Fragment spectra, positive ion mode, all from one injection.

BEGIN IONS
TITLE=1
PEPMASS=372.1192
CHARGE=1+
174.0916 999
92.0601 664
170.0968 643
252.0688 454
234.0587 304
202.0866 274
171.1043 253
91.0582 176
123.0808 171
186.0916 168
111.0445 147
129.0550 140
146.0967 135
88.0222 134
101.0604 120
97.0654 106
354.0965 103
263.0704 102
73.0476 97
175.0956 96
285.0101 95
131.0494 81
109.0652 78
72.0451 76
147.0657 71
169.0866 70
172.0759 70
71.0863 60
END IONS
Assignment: Small ions: 146.0967 C10H12N+, 111.0445 C6H7O2+, 109.0652 C7H9O+, 101.0604 C5H9O2+, 97.0654 C6H9O+, 72.0451 C3H6NO+, 71.0863 C5H11+. No formula scored well. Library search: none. Retention 9.0 min.

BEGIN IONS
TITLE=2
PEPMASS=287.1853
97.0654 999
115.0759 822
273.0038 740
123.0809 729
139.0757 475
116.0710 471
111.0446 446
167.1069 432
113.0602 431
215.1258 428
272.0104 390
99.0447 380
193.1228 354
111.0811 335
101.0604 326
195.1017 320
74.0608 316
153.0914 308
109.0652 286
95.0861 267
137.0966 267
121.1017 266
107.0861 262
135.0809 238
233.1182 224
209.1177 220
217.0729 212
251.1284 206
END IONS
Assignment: Tentative composition C15H27O5+. This ion alone may not settle the call. Confidence 0.79. Retention 9.0 min.
Fragment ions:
  95.0861 C7H11+ (C8H16O5 lost)
  97.0654 C6H9O+ (C9H18O4 lost)
  99.0447 C5H7O2+ (C10H20O3 lost)
  101.0604 C5H9O2+ (C10H18O3 lost)
  107.0861 C8H11+ (C7H16O5 lost)
  109.0652 C7H9O+ (C8H18O4 lost)
  111.0446 C6H7O2+ (C9H20O3 lost)
  111.0811 C7H11O+ (C8H16O4 lost)
  113.0602 C6H9O2+ (C9H18O3 lost)
  115.0759 C6H11O2+ (C9H16O3 lost)
  121.1017 C9H13+ (C6H14O5 lost)
  123.0809 C8H11O+ (C7H16O4 lost)
  135.0809 C9H11O+ (C6H16O4 lost)
  137.0966 C9H13O+ (C6H14O4 lost)
  139.0757 C8H11O2+ (C7H16O3 lost)
  153.0914 C9H13O2+ (C6H14O3 lost)
  167.1069 C10H15O2+ (C5H12O3 lost)
  193.1228 C12H17O2+ (C3H10O3 lost)
  209.1177 C12H17O3+ (C3H10O2 lost)

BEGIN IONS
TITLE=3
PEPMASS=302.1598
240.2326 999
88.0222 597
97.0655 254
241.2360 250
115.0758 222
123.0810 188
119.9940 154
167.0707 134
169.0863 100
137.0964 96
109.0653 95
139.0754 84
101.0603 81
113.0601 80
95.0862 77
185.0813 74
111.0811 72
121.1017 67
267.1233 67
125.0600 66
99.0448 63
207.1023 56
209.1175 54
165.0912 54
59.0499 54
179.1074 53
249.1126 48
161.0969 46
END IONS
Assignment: Ion C14H24NO6+, likely [M+NH4]+ of C14H20O6; structure open. Some main peaks are unassigned, so the spectrum may be mixed. Retention 9.0 min.

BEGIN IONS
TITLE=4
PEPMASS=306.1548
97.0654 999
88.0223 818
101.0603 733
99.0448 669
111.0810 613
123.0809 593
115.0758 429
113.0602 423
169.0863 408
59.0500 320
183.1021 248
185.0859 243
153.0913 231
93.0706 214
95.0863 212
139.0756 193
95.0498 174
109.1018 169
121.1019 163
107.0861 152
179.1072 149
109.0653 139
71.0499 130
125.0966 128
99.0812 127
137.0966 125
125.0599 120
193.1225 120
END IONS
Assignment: Tentative composition C13H24NO7+. Confidence 0.57. Retention 9.0 min.
Fragment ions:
  59.0500 C3H7O+
  71.0499 C4H7O+
  93.0706 C7H9+
  95.0498 C6H7O+
  95.0863 C7H11+
  97.0654 C6H9O+
  99.0448 C5H7O2+
  99.0812 C6H11O+
  101.0603 C5H9O2+
  107.0861 C8H11+ (C5H13NO7 lost)
  109.0653 C7H9O+ (C6H15NO6 lost)
  109.1018 C8H13+ (C5H11NO7 lost)
  111.0810 C7H11O+ (C6H13NO6 lost)
  113.0602 C6H9O2+ (C7H15NO5 lost)
  115.0758 C6H11O2+ (C7H13NO5 lost)
  121.1019 C9H13+ (C4H11NO7 lost)
  123.0809 C8H11O+ (C5H13NO6 lost)
  125.0599 C7H9O2+ (C6H15NO5 lost)
  125.0966 C8H13O+ (C5H11NO6 lost)
  137.0966 C9H13O+ (C4H11NO6 lost)
  139.0756 C8H11O2+ (C5H13NO5 lost)
  153.0913 C9H13O2+ (C4H11NO5 lost)
  169.0863 C9H13O3+ (C4H11NO4 lost)
  179.1072 C11H15O2+ (C2H9NO5 lost)
  183.1021 C10H15O3+ (C3H9NO4 lost)
  193.1225 C12H17O2+ (CH7NO5 lost)

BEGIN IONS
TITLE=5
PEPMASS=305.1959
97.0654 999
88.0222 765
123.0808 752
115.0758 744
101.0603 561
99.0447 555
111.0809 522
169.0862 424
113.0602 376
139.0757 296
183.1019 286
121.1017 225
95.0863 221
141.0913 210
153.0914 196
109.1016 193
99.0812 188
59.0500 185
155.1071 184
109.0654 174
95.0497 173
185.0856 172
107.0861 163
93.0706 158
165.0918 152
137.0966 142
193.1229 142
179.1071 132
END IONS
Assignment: Small ions: 121.1017 C9H13+, 115.0758 C6H11O2+, 113.0602 C6H9O2+, 111.0809 C7H11O+, 109.1016 C8H13+, 109.0654 C7H9O+, 107.0861 C8H11+, 101.0603 C5H9O2+, 99.0812 C6H11O+, 99.0447 C5H7O2+, 97.0654 C6H9O+, 95.0863 C7H11+, 95.0497 C6H7O+, 93.0706 C7H9+, 59.0500 C3H7O+. No formula scored well. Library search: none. Retention 9.0 min.

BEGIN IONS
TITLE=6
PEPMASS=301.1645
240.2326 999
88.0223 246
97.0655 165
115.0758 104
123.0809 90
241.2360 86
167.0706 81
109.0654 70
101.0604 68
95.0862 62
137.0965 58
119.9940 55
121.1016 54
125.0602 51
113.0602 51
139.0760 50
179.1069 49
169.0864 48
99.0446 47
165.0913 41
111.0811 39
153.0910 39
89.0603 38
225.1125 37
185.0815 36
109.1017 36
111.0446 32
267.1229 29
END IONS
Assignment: Ion formula C15H25O6+; adduct and structure open. This ion alone may not settle the call. Some main peaks are unassigned, so the spectrum may be mixed. Retention 9.0 min.

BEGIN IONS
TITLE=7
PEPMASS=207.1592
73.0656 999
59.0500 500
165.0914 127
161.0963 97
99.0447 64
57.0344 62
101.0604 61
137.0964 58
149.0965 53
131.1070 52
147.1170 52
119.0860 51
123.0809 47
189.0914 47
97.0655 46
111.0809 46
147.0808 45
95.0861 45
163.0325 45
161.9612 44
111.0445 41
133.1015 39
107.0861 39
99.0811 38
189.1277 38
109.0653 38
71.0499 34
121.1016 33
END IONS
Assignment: Ion C10H23O4+, likely [M+H]+ of C10H22O4; structure open. Class: Organooxygen compounds. Confidence 0.83. Retention 9.0 min.
Candidates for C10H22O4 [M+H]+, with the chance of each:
  0.29 COCC(C)OCC(C)OCC(C)O
  0.05 2-[2-(2-methoxypropoxy)propoxy]propan-1-ol, COC(C)COC(C)COC(C)CO
  0.66 other
Fragment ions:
  57.0344 C3H5O+ (C7H18O3 lost)
  59.0500 C3H7O+ (C7H16O3 lost)
  73.0656 C4H9O+ (C6H14O3 lost)
  95.0861 C7H11+ (C3H12O4 lost)
  97.0655 C6H9O+ (C4H14O3 lost)
  99.0447 C5H7O2+ (C5H16O2 lost)
  101.0604 C5H9O2+ (C5H14O2 lost)
  111.0809 C7H11O+ (C3H12O3 lost)
  119.0860 C9H11+ (CH12O4 lost)
  123.0809 C8H11O+ (C2H12O3 lost)
  131.1070 C7H15O2+ (C3H8O2 lost)
  137.0964 C9H13O+ (CH10O3 lost)

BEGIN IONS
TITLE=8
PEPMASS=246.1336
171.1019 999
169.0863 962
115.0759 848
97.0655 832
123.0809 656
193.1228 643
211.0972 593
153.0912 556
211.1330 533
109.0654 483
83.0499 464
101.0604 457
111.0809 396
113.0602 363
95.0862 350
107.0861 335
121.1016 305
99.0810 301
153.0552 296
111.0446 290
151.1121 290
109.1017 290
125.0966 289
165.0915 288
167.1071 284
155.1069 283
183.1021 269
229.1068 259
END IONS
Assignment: Ion C11H20NO5+, likely [M+NH4]+ of C11H16O5; structure open. Confidence 0.86. Retention 9.0 min.
Fragment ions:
  83.0499 C5H7O+ (C6H13NO4 lost)
  95.0862 C7H11+ (C4H9NO5 lost)
  97.0655 C6H9O+ (C5H11NO4 lost)
  99.0810 C6H11O+ (C5H9NO4 lost)
  101.0604 C5H9O2+ (C6H11NO3 lost)
  107.0861 C8H11+ (C3H9NO5 lost)
  109.0654 C7H9O+ (C4H11NO4 lost)
  109.1017 C8H13+ (C3H7NO5 lost)
  111.0446 C6H7O2+ (C5H13NO3 lost)
  111.0809 C7H11O+ (C4H9NO4 lost)
  113.0602 C6H9O2+ (C5H11NO3 lost)
  115.0759 C6H11O2+ (C5H9NO3 lost)
  121.1016 C9H13+ (C2H7NO5 lost)
  123.0809 C8H11O+ (C3H9NO4 lost)
  125.0966 C8H13O+ (C3H7NO4 lost)
  151.1121 C10H15O+ (CH5NO4 lost)
  153.0552 C8H9O3+ (C3H11NO2 lost)
  153.0912 C9H13O2+ (C2H7NO3 lost)
  155.1069 C9H15O2+ (C2H5NO3 lost)
  165.0915 C10H13O2+ (CH7NO3 lost)
  167.1071 C10H15O2+ (CH5NO3 lost)
  169.0863 C9H13O3+ (C2H7NO2 lost)
  183.1021 C10H15O3+ (CH5NO2 lost)
  211.0972 C11H15O4+ (H2O + NH3 lost)

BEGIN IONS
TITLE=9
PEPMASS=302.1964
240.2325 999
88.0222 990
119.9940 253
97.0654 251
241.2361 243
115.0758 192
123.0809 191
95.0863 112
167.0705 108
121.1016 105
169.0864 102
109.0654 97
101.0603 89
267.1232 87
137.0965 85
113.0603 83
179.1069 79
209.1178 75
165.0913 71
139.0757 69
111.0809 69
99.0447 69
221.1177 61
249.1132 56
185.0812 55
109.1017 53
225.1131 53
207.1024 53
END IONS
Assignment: Tentative composition C15H28NO5+. Some main peaks are unassigned, so the spectrum may be mixed. Retention 9.0 min.

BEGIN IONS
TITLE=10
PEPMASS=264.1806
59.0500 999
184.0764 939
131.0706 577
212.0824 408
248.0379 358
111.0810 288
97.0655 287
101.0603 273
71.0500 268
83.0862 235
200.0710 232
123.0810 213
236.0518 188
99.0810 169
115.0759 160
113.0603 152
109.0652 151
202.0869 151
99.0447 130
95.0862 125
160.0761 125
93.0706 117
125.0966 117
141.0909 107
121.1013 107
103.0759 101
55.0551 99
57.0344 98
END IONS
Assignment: Small ions: 115.0759 C6H11O2+, 103.0759 C5H11O2+, 101.0603 C5H9O2+, 99.0810 C6H11O+, 95.0862 C7H11+, 93.0706 C7H9+, 83.0862 C6H11+, 71.0500 C4H7O+, 59.0500 C3H7O+, 57.0344 C3H5O+, 55.0551 C4H7+. No formula scored well. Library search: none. Retention 9.0 min.

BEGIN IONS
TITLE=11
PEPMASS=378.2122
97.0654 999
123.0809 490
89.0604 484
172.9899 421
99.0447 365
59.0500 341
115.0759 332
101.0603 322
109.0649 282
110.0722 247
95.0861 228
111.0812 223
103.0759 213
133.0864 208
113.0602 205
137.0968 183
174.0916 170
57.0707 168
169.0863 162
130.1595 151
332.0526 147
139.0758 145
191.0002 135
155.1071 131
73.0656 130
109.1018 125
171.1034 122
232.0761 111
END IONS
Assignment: Formula candidates: C17H32NO8+ 0.72. If C17H32NO8+: fragment formulas: 169.0863 C9H13O3+, 155.1071 C9H15O2+, 139.0758 C8H11O2+, 137.0968 C9H13O+, 133.0864 C6H13O3+, 123.0809 C8H11O+, 115.0759 C6H11O2+, 113.0602 C6H9O2+, 111.0812 C7H11O+, 109.1018 C8H13+, 109.0649 C7H9O+, 103.0759 C5H11O2+, 101.0603 C5H9O2+, 99.0447 C5H7O2+, 97.0654 C6H9O+, 95.0861 C7H11+, 89.0604 C4H9O2+, 73.0656 C4H9O+, 59.0500 C3H7O+, 57.0707 C4H9+. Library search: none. Retention 9.0 min.

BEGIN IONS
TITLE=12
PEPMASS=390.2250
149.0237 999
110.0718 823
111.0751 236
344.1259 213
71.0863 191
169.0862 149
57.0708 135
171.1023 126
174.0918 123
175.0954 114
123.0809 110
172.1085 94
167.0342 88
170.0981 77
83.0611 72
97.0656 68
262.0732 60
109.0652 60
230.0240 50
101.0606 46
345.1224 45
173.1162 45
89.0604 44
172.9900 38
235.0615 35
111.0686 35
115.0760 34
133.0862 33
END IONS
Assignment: Small ions: 172.1085 C7H14N3O2+, 123.0809 C8H11O+, 110.0718 C5H8N3+, 109.0652 C7H9O+, 97.0656 C6H9O+, 83.0611 C4H7N2+, 71.0863 C5H11+, 57.0708 C4H9+. Commonly read as 110.0718 (histidine immonium), though other structures fit. No formula scored well. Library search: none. Retention 9.0 min.

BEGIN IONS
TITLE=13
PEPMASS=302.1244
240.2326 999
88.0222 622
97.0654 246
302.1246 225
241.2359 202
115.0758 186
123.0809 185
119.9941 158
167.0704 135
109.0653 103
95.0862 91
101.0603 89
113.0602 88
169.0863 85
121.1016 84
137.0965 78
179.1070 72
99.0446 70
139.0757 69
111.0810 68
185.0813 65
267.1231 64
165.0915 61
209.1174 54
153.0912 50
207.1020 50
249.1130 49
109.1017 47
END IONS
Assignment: Small ions: 123.0809 C8H11O+, 115.0758 C6H11O2+, 113.0602 C6H9O2+, 111.0810 C7H11O+, 109.0653 C7H9O+, 101.0603 C5H9O2+, 99.0446 C5H7O2+, 97.0654 C6H9O+, 95.0862 C7H11+. No formula scored well. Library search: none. Retention 9.0 min.

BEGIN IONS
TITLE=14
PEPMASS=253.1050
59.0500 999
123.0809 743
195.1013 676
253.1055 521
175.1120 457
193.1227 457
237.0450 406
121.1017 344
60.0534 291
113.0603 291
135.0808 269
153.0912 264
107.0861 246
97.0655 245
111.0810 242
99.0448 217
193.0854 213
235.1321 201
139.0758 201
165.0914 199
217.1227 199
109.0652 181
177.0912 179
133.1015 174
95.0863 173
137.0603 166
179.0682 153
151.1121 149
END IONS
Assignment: Ion C11H18NaO5+, likely [M+Na]+ of C11H18O5; structure open. Confidence 0.79. Retention 9.0 min.
Fragment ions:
  59.0500 C3H7O+ (C8H11NaO4 lost)
  95.0863 C7H11+ (C4H7NaO5 lost)
  97.0655 C6H9O+ (C5H9NaO4 lost)
  99.0448 C5H7O2+ (C6H11NaO3 lost)
  107.0861 C8H11+ (C3H7NaO5 lost)
  109.0652 C7H9O+ (C4H9NaO4 lost)
  111.0810 C7H11O+ (C4H7NaO4 lost)
  113.0603 C6H9O2+ (C5H9NaO3 lost)
  121.1017 C9H13+ (C2H5NaO5 lost)
  123.0809 C8H11O+ (C3H7NaO4 lost)
  133.1015 C10H13+ (CH5NaO5 lost)
  135.0808 C9H11O+ (C2H7NaO4 lost)
  137.0603 C8H9O2+ (C3H9NaO3 lost)
  139.0758 C8H11O2+ (C3H7NaO3 lost)
  151.1121 C10H15O+ (CH3NaO4 lost)
  153.0912 C9H13O2+ (C2H5NaO3 lost)
  165.0914 C10H13O2+ (CH5NaO3 lost)
  177.0912 C11H13O2+ (H5NaO3 lost)
  179.0682 C8H12NaO3+ (C3H6O2 lost)
  193.0854 C9H14NaO3+ (C2H4O2 lost)
  253.1055 precursor

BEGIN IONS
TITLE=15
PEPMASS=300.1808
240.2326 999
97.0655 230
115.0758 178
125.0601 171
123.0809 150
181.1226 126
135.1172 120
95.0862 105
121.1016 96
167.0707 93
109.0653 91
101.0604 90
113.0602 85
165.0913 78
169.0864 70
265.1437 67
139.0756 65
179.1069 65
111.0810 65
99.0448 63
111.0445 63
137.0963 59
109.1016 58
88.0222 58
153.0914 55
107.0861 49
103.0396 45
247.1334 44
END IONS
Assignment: Ion C15H26NO5+, likely [M+NH4]+ of C15H22O5; structure open. Confidence 0.94. Retention 9.0 min.
Fragment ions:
  95.0862 C7H11+
  97.0655 C6H9O+
  99.0448 C5H7O2+
  101.0604 C5H9O2+ (C10H17NO3 lost)
  103.0396 C4H7O3+ (C11H19NO2 lost)
  107.0861 C8H11+ (C7H15NO5 lost)
  109.0653 C7H9O+ (C8H17NO4 lost)
  109.1016 C8H13+ (C7H13NO5 lost)
  111.0445 C6H7O2+ (C9H19NO3 lost)
  111.0810 C7H11O+ (C8H15NO4 lost)
  113.0602 C6H9O2+ (C9H17NO3 lost)
  115.0758 C6H11O2+ (C9H15NO3 lost)
  121.1016 C9H13+ (C6H13NO5 lost)
  123.0809 C8H11O+ (C7H15NO4 lost)
  125.0601 C7H9O2+ (C8H17NO3 lost)
  135.1172 C10H15+ (C5H11NO5 lost)
  137.0963 C9H13O+ (C6H13NO4 lost)
  139.0756 C8H11O2+ (C7H15NO3 lost)
  153.0914 C9H13O2+ (C6H13NO3 lost)
  165.0913 C10H13O2+ (C5H13NO3 lost)
  167.0707 C9H11O3+ (C6H15NO2 lost)
  169.0864 C9H13O3+ (C6H13NO2 lost)
  179.1069 C11H15O2+ (C4H11NO3 lost)
  181.1226 C11H17O2+ (C4H9NO3 lost)
  247.1334 C15H19O3+ (2 H2O + NH3 lost)
  265.1437 C15H21O4+ (H2O + NH3 lost)

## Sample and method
Source given for the study: environmental samples
Study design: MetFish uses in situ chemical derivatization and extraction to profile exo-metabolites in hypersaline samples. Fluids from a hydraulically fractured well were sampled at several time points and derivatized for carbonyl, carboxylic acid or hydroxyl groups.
Method: amino acid targeted analysis
Material: fracking fluid
Dataset: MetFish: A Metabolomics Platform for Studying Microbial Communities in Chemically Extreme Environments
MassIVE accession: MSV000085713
